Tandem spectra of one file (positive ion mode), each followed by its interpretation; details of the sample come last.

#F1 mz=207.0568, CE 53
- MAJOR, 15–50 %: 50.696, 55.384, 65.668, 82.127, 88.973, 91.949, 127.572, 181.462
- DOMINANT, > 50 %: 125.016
Composition C12H12ClO+; not identified further. This scan alone may not settle the call. Some main peaks are unassigned, so the spectrum may be mixed. RT 28.6 min.

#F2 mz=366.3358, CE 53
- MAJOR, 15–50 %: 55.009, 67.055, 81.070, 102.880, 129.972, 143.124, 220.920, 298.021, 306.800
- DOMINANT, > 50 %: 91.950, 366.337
Composition C23H44NO2+; not identified further. This scan alone may not settle the call. Some main peaks are unassigned, so the spectrum may be mixed. RT 28.6 min.

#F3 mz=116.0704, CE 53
- MINOR, 4–15 %: 91.950
- MAJOR, 15–50 %: 71.013 [C3H3O2+ loss of C2H7N], 88.040 [C3H6NO2+ loss of C2H4], 116.071 [C5H10NO2+ (precursor)]
- DOMINANT, > 50 %: 70.065 [C4H8N+ loss of CH2O2]
Tentatively Proline, O=C(O)C1CCCN1 (C5H9NO2, [M+H]+). RT 28.6 min.
Chance of each structure for C5H9NO2 [M+H]+: Proline, O=C(O)C1CCCN1 59%; not listed 41%

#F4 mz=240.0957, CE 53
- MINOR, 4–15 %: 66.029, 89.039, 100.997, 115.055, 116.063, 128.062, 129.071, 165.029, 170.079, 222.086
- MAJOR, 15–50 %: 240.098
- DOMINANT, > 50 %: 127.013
Composition C13H17ClNO+; not identified further. The selected precursor is its M+2 isotope peak. RT 28.6 min.

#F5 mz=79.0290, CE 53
- MINOR, 4–15 %: 50.172, 65.818, 66.852
- DOMINANT, > 50 %: 52.019 [C3H2N+ loss of HCN]
C4H3N2+; most likely C4H2N2 as [M+H]+. No structure assigned. This scan alone may not settle the call. RT 28.6 min.
Chance of each structure for C4H2N2 [M+H]+: fumaronitrile, N#CC=CC#N 10%; not listed 90%

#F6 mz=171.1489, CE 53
- MAJOR, 15–50 %: 55.055 [C4H7+ loss of C5H12N2O], 61.056, 78.112, 83.086 [C6H11+ loss of C3H8N2O], 89.071 [C3H9N2O+ loss of C6H10], 171.152 [C9H19N2O+ (precursor)]
- DOMINANT, > 50 %: 72.045 [C3H6NO+ loss of C6H13N]
Tentatively 3-Cyclohexyl-1,1-dimethylurea, CN(C)C(=O)NC1CCCCC1 (C9H18N2O, [M+H]+). RT 28.6 min.
Chance of each structure for C9H18N2O [M+H]+: 3-Cyclohexyl-1,1-dimethylurea, CN(C)C(=O)NC1CCCCC1 51%; not listed 49%

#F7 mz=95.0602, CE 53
- DOMINANT, > 50 %: 54.034 [C3H4N+ loss of C2H3N]
Composition C5H7N2+; not identified further. RT 28.6 min.

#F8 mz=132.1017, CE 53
- MINOR, 4–15 %: 50.234, 65.168, 66.040, 100.967
- DOMINANT, > 50 %: 86.097 [C5H12N+ loss of CH2O2]
C6H14NO2+; most likely C6H13NO2 as [M+H]+. No structure assigned. RT 28.7 min.
Chance of each structure for C6H13NO2 [M+H]+: Isoleucine, CCC(C)C(N)C(=O)O 27%; Leucine, CC(C)CC(N)C(=O)O 5%; not listed 68%

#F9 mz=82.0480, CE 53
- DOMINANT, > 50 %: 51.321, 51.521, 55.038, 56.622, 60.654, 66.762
Composition C4H5N2+; not identified further. The selected precursor is its M+1 isotope peak. RT 28.7 min.

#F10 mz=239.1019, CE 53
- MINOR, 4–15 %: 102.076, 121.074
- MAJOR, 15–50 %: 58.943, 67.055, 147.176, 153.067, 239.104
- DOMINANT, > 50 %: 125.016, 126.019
Composition C13H17ClNO+; not identified further. The selected precursor is its M+1 isotope peak. RT 28.7 min.

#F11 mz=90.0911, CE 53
- MINOR, 4–15 %: 70.065, 76.733
- MAJOR, 15–50 %: 90.092 [C4H12NO+ (precursor)]
- DOMINANT, > 50 %: 72.081 [C4H10N+ loss of H2O]
[M+H]+ of C4H11NO; a weak lead is Dimethylethanolamine, CN(C)CCO or something close to it. The spectrum may be mixed. RT 28.7 min.
Chance of each structure for C4H11NO [M+H]+: Dimethylethanolamine, CN(C)CCO 45%; not listed 55%

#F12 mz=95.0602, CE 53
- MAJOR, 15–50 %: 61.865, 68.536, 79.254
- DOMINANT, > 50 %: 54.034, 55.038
Composition C5H7N2+; not identified further. Some main peaks are unassigned, so the spectrum may be mixed. RT 28.7 min.

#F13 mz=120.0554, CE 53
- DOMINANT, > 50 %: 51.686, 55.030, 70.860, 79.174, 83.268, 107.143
Tentative composition C6H6N3+. This scan alone may not settle the call. Some main peaks are unassigned, so the spectrum may be mixed. RT 28.7 min.

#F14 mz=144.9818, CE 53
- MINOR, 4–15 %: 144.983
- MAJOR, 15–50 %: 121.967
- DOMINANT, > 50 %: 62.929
Likely inorganic or metal-containing ion. RT 28.7 min.

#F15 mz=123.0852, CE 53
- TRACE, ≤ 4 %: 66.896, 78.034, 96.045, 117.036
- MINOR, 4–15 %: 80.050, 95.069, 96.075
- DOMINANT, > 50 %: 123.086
Mass differences fit HCN to 96.075. Formula: undetermined. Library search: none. RT 28.7 min.

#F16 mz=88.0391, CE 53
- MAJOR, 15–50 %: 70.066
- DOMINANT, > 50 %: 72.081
Tentative composition C3H6NO2+. Some main peaks are unassigned, so the spectrum may be mixed. RT 28.7 min.

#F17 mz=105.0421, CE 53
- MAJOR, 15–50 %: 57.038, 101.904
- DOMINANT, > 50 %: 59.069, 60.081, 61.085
Composition C4H6N2Na+; not identified further. This ion alone may not settle the call. Some main peaks are unassigned, so the spectrum may be mixed. RT 28.7 min.

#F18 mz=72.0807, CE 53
- MINOR, 4–15 %: 54.982, 57.060, 58.312, 69.045
- MAJOR, 15–50 %: 57.058
- DOMINANT, > 50 %: 55.055 [C4H7+ loss of NH3], 72.081 [C4H10N+ (precursor)]
C4H10N+; most likely C4H9N as [M+H]+. No structure assigned. RT 28.7 min.

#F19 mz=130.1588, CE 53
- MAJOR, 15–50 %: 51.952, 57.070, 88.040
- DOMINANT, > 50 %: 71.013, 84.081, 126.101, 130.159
Tentative composition C8H20N+. Some main peaks are unassigned, so the spectrum may be mixed. The spectrum may be mixed. RT 28.7 min.

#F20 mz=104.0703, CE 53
- MINOR, 4–15 %: 59.073
- MAJOR, 15–50 %: 58.066 [C3H8N+ loss of CH2O2]
- DOMINANT, > 50 %: 60.081 [C3H10N+ loss of CO2]
C4H10NO2+; most likely C4H9NO2 as [M+H]+. No structure assigned. The spectrum may be mixed. RT 28.8 min.

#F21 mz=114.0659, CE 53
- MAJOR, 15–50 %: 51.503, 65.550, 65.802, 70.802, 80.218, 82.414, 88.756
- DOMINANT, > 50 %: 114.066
Tentative composition C4H8N3O+. This scan alone may not settle the call. RT 28.8 min.

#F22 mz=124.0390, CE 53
- MAJOR, 15–50 %: 50.041
- DOMINANT, > 50 %: 96.045 [C5H6NO+ loss of CO], 124.040 [C6H6NO2+ (precursor)]
C6H6NO2+; most likely C6H5NO2 as [M+H]+. No structure assigned. This scan alone may not settle the call. The spectrum may be mixed. RT 28.8 min.
Chance of each structure for C6H5NO2 [M+H]+: nicotinic acid, O=C(O)c1cccnc1 44%; Isonicotinic acid, O=C(O)c1ccncc1 13%; Picolinic acid, O=C(O)c1ccccn1 3%; not listed 40%

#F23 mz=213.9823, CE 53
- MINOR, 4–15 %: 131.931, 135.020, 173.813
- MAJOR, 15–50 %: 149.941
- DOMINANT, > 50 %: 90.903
Likely inorganic or metal-containing ion. This scan alone may not settle the call. RT 28.8 min.

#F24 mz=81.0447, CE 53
- MINOR, 4–15 %: 53.998, 61.540, 70.446
- MAJOR, 15–50 %: 81.045 [C4H5N2+ (precursor)]
- DOMINANT, > 50 %: 54.034 [C3H4N+ loss of HCN]
C4H5N2+; most likely C4H4N2 as [M+H]+. No structure assigned. RT 28.8 min.
Chance of each structure for C4H4N2 [M+H]+: Pyrimidine, c1cncnc1 29%; Pyridazine, c1ccnnc1 7%; Pyrazine, c1cnccn1 7%; not listed 57%

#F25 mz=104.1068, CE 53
- TRACE, ≤ 4 %: 59.073
- MAJOR, 15–50 %: 58.066 [C3H8N+ loss of C2H6O], 60.081 [C3H10N+ loss of C2H4O]
- DOMINANT, > 50 %: 104.107 [C5H14NO+ (precursor)]
Tentatively Choline, C[N+](C)(C)CCO (C5H14NO, [M]+). Class: Organonitrogen compounds. RT 28.8 min.
Chance of each structure for C5H14NO [M]+: Choline, C[N+](C)(C)CCO 67%; not listed 33%

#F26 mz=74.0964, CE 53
- TRACE, ≤ 4 %: 56.741, 56.815, 57.034, 62.078, 63.727
- MINOR, 4–15 %: 57.070 [C4H9+ loss of NH3], 58.066 [C3H8N+ loss of CH4], 59.073
- DOMINANT, > 50 %: 74.097 [C4H12N+ (precursor)]
Composition C4H12N+; not identified further. Class: Organonitrogen compounds. RT 28.8 min.
Chance of each structure: Tetramethylammonium, C[N+](C)(C)C as [M]+ 30%; N,N-Dimethylethylamine, CCN(C)C as [M+H]+ 9%; not listed 61%

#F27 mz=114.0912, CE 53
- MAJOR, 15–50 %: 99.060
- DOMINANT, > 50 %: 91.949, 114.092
Tentative composition C6H12NO+. This scan alone may not settle the call. The spectrum may be mixed. RT 28.8 min.

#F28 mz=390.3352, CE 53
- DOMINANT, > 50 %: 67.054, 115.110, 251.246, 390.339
Tentative composition C25H44NO2+. This scan alone may not settle the call. RT 28.8 min.

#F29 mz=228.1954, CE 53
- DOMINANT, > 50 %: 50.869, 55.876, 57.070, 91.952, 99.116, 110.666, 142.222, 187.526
Composition C13H26NO2+; not identified further. Some main peaks are unassigned, so the spectrum may be mixed. RT 28.8 min.

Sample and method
Species: Rattus norvegicus
MS platform: Thermo Q Exactive Orbitrap
Study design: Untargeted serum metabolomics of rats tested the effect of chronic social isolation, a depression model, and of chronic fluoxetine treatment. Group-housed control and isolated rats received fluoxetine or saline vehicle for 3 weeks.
Material: serum
Treatment: fluoxetine
Time: 3 weeks treatment
Dose: 15 mg/kg/day
Health: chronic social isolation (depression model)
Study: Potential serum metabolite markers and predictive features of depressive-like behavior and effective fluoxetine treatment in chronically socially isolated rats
